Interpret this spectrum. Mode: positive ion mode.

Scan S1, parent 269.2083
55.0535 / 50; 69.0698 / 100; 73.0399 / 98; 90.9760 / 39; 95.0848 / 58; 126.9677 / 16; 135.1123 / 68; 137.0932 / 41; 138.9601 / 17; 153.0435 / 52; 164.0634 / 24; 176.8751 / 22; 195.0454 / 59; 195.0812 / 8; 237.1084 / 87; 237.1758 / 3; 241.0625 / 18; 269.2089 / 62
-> Low-mass fragments fit 135.1123 C5H15N2O2+, 69.0698 C5H9+, 55.0535 C4H7+.

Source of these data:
Organism or sample type: Homo sapiens
Instrument: 6545 Q-TOF LC/MS
Dataset: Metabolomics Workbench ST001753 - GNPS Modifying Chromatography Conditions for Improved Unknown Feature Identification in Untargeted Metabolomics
